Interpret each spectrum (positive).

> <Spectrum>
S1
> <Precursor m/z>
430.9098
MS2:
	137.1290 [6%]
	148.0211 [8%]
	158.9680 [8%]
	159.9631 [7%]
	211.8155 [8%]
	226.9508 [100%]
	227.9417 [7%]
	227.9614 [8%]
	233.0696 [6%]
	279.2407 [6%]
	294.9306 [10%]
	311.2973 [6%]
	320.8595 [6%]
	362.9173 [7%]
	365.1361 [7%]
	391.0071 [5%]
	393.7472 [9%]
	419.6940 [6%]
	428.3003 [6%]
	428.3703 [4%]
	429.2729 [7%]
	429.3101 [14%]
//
Likely inorganic or metal-containing ion. A better scan would help confirm this. Retention 9.6 min.

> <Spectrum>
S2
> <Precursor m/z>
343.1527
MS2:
	104.9753 [3%]
	105.0319 [17%] C7H5O+
	163.0748 [100%] C10H11O2+
	164.0829 [16%]
	183.0954 [17%]
	229.1158 [14%]
	284.1420 [11%]
	296.0366 [9%]
	323.1355 [13%]
	333.1438 [15%]
	341.1728 [11%]
	341.2279 [16%]
//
[M+H]+ of C20H22O5; best candidate, uncertain: Di(propylene glycol) dibenzoate, CC(COCC(C)OC(=O)c1ccccc1)OC(=O)c1ccccc1. A better scan would help confirm this. Retention 1.5 min.
Candidates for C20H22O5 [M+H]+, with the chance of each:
Di(propylene glycol) dibenzoate, CC(COCC(C)OC(=O)c1ccccc1)OC(=O)c1ccccc1: 0.52
2-(2-benzoyloxypropoxy)propyl benzoate, CC(COC(=O)c1ccccc1)OCC(C)OC(=O)c1ccccc1: 0.16
3-(3-benzoyloxypropoxy)propyl benzoate, O=C(OCCCOCCCOC(=O)c1ccccc1)c1ccccc1: 0.06
3-(2-benzoyloxypropoxy)propyl benzoate, CC(COCCCOC(=O)c1ccccc1)OC(=O)c1ccccc1: 0.03
none of these: 0.23

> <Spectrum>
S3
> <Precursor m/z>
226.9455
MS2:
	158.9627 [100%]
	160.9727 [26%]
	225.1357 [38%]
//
Likely inorganic or metal-containing ion. A better scan would help confirm this. Retention 9.8 min.

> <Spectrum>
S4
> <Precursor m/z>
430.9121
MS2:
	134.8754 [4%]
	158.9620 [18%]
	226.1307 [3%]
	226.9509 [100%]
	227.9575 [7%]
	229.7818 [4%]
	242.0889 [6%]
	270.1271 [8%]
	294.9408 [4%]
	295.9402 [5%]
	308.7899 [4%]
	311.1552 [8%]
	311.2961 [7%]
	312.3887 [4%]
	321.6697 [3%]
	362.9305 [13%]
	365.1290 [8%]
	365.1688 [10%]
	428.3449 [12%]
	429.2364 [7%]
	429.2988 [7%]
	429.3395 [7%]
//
Likely inorganic or metal-containing ion. A better scan would help confirm this. Retention 9.5 min.

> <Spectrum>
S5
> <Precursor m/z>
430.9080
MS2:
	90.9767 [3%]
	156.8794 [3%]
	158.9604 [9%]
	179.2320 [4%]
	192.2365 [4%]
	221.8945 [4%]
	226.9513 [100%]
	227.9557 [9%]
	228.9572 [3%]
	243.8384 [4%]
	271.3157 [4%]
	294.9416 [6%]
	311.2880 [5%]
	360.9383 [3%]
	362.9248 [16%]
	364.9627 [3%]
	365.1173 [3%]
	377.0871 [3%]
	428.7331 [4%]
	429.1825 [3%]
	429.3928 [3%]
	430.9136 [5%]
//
Likely inorganic or metal-containing ion. Retention 9.9 min.

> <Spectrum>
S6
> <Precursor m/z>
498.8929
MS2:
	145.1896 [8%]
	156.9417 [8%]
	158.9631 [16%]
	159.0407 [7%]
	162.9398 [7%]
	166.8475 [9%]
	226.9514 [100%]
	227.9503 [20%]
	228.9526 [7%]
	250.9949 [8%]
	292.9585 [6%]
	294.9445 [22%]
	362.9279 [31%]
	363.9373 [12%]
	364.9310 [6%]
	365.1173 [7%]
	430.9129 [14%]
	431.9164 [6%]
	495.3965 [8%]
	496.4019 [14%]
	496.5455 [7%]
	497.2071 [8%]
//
Likely inorganic or metal-containing ion. Retention 9.9 min.

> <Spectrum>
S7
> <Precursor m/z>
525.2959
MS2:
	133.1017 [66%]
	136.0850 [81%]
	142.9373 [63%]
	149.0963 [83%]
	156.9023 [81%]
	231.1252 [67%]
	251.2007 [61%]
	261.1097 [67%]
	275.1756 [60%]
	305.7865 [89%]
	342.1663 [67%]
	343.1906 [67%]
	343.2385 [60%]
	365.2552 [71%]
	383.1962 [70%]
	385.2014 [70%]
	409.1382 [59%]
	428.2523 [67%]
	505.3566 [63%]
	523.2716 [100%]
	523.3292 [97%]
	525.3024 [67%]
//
Best ion formula, uncertain: C26H47NaO7P+. Another ion of the same compound would help confirm this. Retention 6.0 min.

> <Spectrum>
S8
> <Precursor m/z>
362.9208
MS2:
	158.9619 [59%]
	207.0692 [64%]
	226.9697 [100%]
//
Likely inorganic or metal-containing ion. A better scan would help confirm this. Retention 10.0 min.

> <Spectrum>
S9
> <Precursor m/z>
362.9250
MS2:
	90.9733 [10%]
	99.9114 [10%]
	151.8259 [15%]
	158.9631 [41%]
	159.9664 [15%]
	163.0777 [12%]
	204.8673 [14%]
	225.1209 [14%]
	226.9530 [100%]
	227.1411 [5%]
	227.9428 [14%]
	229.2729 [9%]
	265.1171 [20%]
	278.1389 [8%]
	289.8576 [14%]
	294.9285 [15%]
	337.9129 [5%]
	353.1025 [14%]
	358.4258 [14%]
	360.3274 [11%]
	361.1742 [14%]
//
Likely inorganic or metal-containing ion. A better scan would help confirm this. Retention 9.9 min.

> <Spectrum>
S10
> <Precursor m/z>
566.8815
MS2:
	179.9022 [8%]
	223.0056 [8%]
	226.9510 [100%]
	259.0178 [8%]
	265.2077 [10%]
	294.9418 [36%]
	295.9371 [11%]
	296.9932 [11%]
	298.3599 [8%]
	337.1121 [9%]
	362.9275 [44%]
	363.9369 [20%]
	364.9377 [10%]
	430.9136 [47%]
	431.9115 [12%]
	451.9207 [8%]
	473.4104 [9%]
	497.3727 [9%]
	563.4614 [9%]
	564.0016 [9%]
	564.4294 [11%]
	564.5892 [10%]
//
Likely inorganic or metal-containing ion. Retention 9.9 min.

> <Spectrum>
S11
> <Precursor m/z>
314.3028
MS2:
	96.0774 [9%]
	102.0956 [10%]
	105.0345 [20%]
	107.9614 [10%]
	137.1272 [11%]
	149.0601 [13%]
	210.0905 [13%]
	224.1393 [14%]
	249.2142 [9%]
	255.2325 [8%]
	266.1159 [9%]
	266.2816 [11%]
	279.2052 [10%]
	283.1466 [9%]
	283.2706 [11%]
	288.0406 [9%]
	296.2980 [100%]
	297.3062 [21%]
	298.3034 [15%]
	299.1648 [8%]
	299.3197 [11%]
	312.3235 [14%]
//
Best ion formula, uncertain: C19H40NO2+. A better scan would help confirm this. Some main peaks are unassigned, so the spectrum may be mixed. Retention 6.1 min.

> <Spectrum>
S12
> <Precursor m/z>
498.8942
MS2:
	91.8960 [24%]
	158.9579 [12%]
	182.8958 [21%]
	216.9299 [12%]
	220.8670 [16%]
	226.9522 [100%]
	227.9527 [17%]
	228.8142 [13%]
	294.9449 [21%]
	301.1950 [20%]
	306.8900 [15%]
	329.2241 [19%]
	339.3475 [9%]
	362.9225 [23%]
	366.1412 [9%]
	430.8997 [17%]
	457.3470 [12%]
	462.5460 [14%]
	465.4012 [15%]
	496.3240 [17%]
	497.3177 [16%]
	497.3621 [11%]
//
Likely inorganic or metal-containing ion. Retention 9.2 min.

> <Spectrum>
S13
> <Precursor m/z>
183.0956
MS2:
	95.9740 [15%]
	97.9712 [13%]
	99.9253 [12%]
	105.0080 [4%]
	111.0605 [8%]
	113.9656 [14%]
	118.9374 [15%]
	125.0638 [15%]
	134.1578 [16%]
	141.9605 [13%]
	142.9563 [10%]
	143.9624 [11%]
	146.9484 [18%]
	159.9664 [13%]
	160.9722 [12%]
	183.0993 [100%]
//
Likely inorganic or metal-containing ion. A better scan would help confirm this. Retention 1.7 min.

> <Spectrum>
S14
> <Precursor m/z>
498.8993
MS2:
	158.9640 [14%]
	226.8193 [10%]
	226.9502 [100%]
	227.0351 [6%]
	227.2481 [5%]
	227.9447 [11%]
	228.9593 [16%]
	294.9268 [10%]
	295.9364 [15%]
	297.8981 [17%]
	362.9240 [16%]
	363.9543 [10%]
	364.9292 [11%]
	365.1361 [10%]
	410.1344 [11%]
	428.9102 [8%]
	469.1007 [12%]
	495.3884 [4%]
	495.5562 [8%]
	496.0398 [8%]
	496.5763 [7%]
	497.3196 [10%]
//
Likely inorganic or metal-containing ion. Retention 9.8 min.

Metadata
Organism or sample type: Homo sapiens
Mass spectrometer: maXis
Sample: clinical group: healthy; material: skin swab; method: electrospray ionization (positive), C18 reverse phase, maXis Impact; extract: ethanol-water (1:1)
Data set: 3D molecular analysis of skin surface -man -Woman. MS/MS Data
